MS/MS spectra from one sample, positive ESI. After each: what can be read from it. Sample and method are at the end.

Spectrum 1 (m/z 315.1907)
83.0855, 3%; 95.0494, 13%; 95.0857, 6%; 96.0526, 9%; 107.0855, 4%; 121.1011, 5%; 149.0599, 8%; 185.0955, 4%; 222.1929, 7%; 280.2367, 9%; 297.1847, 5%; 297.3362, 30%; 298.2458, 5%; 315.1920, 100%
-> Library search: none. No formula scored well. Low-mass fragments fit 121.1011 C9H13+, 107.0855 C8H11+, 95.0857 C7H11+, 95.0494 C6H7O+, 83.0855 C6H11+. Retention time: 637 s.

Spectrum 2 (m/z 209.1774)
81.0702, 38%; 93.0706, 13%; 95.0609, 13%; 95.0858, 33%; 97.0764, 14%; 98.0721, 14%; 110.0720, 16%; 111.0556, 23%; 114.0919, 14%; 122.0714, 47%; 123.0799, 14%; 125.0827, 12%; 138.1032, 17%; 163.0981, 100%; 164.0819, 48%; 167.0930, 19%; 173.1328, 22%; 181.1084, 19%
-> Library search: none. No formula scored well. Low-mass fragments fit 125.0827 C5H9N4+, 122.0714 C6H8N3+, 97.0764 C5H9N2+, 95.0609 C5H7N2+. Retention time: 681 s.

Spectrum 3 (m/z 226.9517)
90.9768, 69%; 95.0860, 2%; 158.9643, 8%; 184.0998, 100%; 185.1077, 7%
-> Reads as salt cluster ion (C3HO4F3Na3+). Retention time: 606 s.

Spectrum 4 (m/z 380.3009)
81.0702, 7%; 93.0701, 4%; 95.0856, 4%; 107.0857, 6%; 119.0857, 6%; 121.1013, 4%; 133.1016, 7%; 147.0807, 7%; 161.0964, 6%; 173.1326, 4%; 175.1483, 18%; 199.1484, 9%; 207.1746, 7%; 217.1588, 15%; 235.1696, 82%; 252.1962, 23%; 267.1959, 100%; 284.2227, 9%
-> C19H42NO6+; most likely C19H38O6 as [M+NH4]+. No structure assigned. Some main peaks are unassigned, so the spectrum may be mixed. Retention time: 629 s.

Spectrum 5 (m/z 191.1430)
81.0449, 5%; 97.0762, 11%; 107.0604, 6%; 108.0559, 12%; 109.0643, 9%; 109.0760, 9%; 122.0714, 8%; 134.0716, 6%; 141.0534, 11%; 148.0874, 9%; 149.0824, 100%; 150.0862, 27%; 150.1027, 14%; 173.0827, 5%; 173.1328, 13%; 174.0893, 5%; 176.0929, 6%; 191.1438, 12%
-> Ion formula C13H19O+; adduct and structure open. Another ion of the same compound would help confirm this. Some main peaks are unassigned, so the spectrum may be mixed. Retention time: 681 s.

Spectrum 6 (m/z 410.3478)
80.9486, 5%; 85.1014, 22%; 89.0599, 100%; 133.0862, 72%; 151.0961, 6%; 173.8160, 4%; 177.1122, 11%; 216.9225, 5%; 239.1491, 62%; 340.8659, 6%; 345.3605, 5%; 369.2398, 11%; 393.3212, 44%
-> [M+NH4]+ of C21H44O6; a weak lead is 2-[2-[2-[2-(2-undecoxyethoxy)ethoxy]ethoxy]ethoxy]ethanol, CCCCCCCCCCCOCCOCCOCCOCCOCCO or something close to it. Likely class: Organooxygen compounds. Retention time: 638 s.
Ranked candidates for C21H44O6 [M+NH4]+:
- 2-[2-[2-[2-(2-undecoxyethoxy)ethoxy]ethoxy]ethoxy]ethanol, CCCCCCCCCCCOCCOCCOCCOCCOCCO (0.65)
- CC(C)CCCCCCCCOCCOCCOCCOCCOCCO (0.05)
- none of these (0.30)
Peak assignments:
- 85.1014 C6H13+
- 151.0961 C6H15O4+
- 239.1491 C10H23O6+
- 393.3212 C21H45O6+ (NH3 lost)

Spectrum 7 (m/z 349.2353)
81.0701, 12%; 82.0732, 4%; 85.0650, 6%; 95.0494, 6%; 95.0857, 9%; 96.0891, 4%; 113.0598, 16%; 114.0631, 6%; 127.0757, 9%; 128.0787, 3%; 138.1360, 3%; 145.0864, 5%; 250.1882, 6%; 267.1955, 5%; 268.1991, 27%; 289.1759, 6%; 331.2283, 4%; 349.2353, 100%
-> Ion formula C19H34NaO4+; adduct and structure open. Another ion of the same compound would help confirm this. Retention time: 620 s.

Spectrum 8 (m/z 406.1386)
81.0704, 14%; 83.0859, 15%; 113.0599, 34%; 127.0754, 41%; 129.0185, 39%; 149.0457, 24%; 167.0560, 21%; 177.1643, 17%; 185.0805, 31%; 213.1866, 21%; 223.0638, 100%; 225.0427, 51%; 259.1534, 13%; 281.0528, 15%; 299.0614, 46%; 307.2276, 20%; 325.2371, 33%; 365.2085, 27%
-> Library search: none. No formula scored well. Low-mass fragments fit 149.0457 C6H5N4O+, 129.0185 C5H5O4+, 127.0754 C7H11O2+, 113.0599 C6H9O2+, 83.0859 C6H11+, 81.0704 C6H9+. Retention time: 630 s.

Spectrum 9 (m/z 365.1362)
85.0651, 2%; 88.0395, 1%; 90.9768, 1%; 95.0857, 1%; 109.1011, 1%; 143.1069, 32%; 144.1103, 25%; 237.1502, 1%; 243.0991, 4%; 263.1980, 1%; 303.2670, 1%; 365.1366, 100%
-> [M+Na]+ of C20H22O5; best candidate, uncertain: Di(propylene glycol) dibenzoate, CC(COCC(C)OC(=O)c1ccccc1)OC(=O)c1ccccc1. Likely class: Benzene and substituted derivatives. Another ion of the same compound would help confirm this. Retention time: 627 s.
Peak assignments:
- 85.0651 C5H9O+
- 143.1069 C8H15O2+
- 243.0991 C13H16NaO3+
- 365.1366 precursor

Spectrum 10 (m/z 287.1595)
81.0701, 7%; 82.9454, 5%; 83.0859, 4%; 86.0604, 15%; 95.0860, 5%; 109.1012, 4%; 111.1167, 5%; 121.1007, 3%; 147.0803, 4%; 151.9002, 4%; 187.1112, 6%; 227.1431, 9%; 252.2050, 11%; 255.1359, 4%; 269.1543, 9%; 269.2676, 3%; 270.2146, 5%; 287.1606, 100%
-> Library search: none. No formula scored well. Low-mass fragments fit 111.1167 C8H15+, 109.1012 C8H13+, 95.0860 C7H11+, 86.0604 C4H8NO+, 83.0859 C6H11+, 81.0701 C6H9+. Retention time: 606 s.

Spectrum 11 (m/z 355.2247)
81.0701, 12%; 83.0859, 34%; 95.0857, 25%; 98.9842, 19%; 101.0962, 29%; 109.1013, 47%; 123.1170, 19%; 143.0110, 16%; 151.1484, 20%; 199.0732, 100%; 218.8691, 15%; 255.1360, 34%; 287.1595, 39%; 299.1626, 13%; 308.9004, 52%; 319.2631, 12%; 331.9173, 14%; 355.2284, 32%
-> C16H36O6P+; most likely C16H35O6P as [M+H]+. No structure assigned. Retention time: 621 s.
Ranked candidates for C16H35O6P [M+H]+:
- CCCCOCCOP(=O)(OCCCC)OCCOCCCC (in silico) (0.21)
- none of these (0.79)
Peak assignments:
- 81.0701 C6H9+
- 83.0859 C6H11+
- 95.0857 C7H11+
- 98.9842 H4O4P+
- 101.0962 C6H13O+
- 109.1013 C8H13+
- 123.1170 C9H15+
- 143.0110 C2H8O5P+
- 151.1484 C11H19+
- 199.0732 C6H16O5P+
- 255.1360 C10H24O5P+
- 299.1626 C12H28O6P+ (C4H8 lost)
- 355.2284 precursor

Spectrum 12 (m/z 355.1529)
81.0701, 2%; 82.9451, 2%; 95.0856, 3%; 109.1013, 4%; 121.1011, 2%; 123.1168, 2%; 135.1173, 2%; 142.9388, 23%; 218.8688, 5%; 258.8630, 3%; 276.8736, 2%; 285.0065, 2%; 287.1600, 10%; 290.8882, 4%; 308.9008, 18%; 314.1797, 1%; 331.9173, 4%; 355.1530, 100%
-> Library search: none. No formula scored well. Low-mass fragments fit 135.1173 C10H15+, 123.1168 C9H15+, 121.1011 C9H13+, 109.1013 C8H13+, 95.0856 C7H11+, 81.0701 C6H9+. Retention time: 612 s.

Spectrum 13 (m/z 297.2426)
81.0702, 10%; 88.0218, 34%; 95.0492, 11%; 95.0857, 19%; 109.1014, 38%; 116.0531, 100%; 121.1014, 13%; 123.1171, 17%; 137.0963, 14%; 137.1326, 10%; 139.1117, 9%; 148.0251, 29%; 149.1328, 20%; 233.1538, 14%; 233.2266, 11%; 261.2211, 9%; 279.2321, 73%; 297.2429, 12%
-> C18H33O3+; most likely C18H32O3 as [M+H]+. No structure assigned. Retention time: 614 s.
Peak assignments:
- 81.0702 C6H9+
- 95.0492 C6H7O+
- 95.0857 C7H11+
- 109.1014 C8H13+
- 121.1014 C9H13+
- 123.1171 C9H15+
- 137.0963 C9H13O+
- 137.1326 C10H17+
- 139.1117 C9H15O+
- 149.1328 C11H17+
- 233.2266 C17H29+ (CH2O2 + H2O lost)
- 261.2211 C18H29O+ (2 H2O lost)
- 279.2321 C18H31O2+ (H2O lost)
- 297.2429 precursor

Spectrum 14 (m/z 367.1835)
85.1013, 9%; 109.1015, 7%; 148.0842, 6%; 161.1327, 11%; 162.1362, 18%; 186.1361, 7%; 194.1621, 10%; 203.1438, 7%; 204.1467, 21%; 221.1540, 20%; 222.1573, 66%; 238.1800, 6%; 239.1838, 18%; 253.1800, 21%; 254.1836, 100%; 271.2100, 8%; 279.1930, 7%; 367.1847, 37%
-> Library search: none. No formula scored well. Low-mass fragments fit 161.1327 C12H17+, 109.1015 C8H13+, 85.1013 C6H13+. Retention time: 613 s.

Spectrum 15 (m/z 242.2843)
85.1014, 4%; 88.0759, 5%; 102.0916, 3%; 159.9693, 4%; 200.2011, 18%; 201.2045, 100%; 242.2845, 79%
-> Ion formula C16H36N+; adduct and structure open. Some main peaks are unassigned, so the spectrum may be mixed. Retention time: 605 s.

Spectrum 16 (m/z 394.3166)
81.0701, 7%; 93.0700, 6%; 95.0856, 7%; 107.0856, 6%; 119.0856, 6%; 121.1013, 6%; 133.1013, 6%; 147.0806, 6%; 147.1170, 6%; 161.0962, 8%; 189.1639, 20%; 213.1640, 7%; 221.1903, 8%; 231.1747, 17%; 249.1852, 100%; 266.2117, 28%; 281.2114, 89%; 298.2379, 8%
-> Ion formula probably C20H44NO6+. This spectrum alone may not be enough to confirm it. Some main peaks are unassigned, so the spectrum may be mixed. Retention time: 643 s.

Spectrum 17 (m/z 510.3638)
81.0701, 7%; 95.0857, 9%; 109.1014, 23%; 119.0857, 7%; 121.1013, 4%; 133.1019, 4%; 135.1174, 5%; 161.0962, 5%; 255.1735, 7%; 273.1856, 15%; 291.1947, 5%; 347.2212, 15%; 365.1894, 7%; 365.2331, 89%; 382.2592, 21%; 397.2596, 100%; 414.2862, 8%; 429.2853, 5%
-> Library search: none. Tentative formulas, best first: C25H52NO9+ 0.13. Low-mass fragments fit 119.0857 C9H11+, 109.1014 C8H13+, 95.0857 C7H11+, 81.0701 C6H9+. Retention time: 617 s.

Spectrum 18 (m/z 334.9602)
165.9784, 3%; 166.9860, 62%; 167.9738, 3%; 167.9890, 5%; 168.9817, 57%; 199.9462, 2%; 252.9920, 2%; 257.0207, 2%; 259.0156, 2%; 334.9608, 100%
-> Likely inorganic or metal-containing ion. Retention time: 654 s.

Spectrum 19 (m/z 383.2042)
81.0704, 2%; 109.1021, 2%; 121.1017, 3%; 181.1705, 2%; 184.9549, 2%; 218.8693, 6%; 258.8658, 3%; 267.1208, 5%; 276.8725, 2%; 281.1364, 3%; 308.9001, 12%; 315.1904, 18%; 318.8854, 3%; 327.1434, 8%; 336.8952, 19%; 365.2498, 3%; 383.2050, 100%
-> Ion formula C18H32NaO7+; adduct and structure open. Another ion of the same compound would help confirm this. Retention time: 632 s.

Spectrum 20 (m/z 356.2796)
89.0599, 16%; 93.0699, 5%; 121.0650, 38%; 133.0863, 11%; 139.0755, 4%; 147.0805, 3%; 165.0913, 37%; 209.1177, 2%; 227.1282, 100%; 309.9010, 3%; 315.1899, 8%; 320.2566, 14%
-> [M+NH4]+ of C20H34O4; best candidate, uncertain: CC(C)(C)CC(C)(C)c1ccc(OCCOCCOCCO)cc1. Likely class: Benzene and substituted derivatives. Retention time: 625 s.
Ranked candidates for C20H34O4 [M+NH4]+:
- CC(C)(C)CC(C)(C)c1ccc(OCCOCCOCCO)cc1 (0.63)
- CCCCCC(C)(C)c1ccc(OCCOCCOCCO)cc1 (0.06)
- none of these (0.31)
Peak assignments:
- 93.0699 C7H9+
- 121.0650 C8H9O+
- 165.0913 C10H13O2+
- 227.1282 C12H19O4+

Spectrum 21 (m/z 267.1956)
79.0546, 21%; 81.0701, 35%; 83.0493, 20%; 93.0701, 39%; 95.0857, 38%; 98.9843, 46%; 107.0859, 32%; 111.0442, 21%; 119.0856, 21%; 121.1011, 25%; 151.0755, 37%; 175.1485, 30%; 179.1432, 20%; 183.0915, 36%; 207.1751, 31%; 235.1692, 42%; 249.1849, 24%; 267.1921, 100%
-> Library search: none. No formula scored well. Precursor loses H2O to 249.1849, CH4O to 235.1692, C2H4O2 to 207.1751. Low-mass fragments fit 151.0755 C9H11O2+, 121.1011 C9H13+, 119.0856 C9H11+, 111.0442 C6H7O2+, 107.0859 C8H11+, 95.0857 C7H11+, 93.0701 C7H9+, 83.0493 C5H7O+, 81.0701 C6H9+, 79.0546 C6H7+. Retention time: 634 s.

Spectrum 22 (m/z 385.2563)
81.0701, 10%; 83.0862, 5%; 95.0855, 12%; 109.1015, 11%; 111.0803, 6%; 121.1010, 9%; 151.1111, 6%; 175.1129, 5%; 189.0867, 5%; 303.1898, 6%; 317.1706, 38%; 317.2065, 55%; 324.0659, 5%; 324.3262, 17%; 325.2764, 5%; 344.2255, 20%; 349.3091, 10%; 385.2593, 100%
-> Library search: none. No formula scored well. Low-mass fragments fit 121.1010 C9H13+, 111.0803 C7H11O+, 109.1015 C8H13+, 95.0855 C7H11+, 81.0701 C6H9+. Retention time: 635 s.

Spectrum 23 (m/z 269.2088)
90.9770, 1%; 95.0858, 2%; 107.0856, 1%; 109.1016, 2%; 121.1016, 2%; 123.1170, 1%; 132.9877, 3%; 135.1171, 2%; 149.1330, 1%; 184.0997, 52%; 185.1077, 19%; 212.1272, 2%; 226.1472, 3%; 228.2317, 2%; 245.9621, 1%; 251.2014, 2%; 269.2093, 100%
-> Ion formula C14H30NaO3+; adduct and structure open. Another ion of the same compound would help confirm this. Retention time: 622 s.

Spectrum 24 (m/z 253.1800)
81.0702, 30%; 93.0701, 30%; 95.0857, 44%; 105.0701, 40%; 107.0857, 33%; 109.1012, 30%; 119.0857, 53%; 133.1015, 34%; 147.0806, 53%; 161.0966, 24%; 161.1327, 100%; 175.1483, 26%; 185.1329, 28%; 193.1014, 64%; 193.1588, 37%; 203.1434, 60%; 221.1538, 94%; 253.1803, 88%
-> C15H25O3+; most likely C15H24O3 as [M+H]+. No structure assigned. Retention time: 613 s.
Peak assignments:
- 81.0702 C6H9+
- 93.0701 C7H9+
- 95.0857 C7H11+
- 105.0701 C8H9+
- 107.0857 C8H11+
- 109.1012 C8H13+
- 119.0857 C9H11+
- 133.1015 C10H13+
- 161.1327 C12H17+ (C3H8O3 lost)
- 175.1483 C13H19+ (C2H6O3 lost)
- 185.1329 C14H17+ (CH8O3 lost)
- 193.1588 C13H21O+ (C2H4O2 lost)
- 203.1434 C14H19O+ (CH6O2 lost)
- 221.1538 C14H21O2+ (CH4O lost)
- 253.1803 precursor

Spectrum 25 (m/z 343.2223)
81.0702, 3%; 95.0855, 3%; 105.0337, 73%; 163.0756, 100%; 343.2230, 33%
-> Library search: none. Tentative formulas, best first: C17H31N2O5+ 0.47. Retention time: 624 s.

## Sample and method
Source given for the study: environmental samples
Mass spectrometer: Q Exactive
Study design: An inter-laboratory comparison of LC-MS/MS analysis of a surface dissolved organic matter (DOM) sample from a pier seawater collection, extracted by solid phase extraction. The runs compare different sample amounts or elution preparations of the same DOM extract.
Sample metadata: setting: pier surface seawater; material: surface seawater dissolved organic matter; extract: solid phase extraction (PPL)
Dataset: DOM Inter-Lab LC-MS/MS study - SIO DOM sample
Tags: DOM, LC-MS/MS, Inter-Lab comparison
Accession: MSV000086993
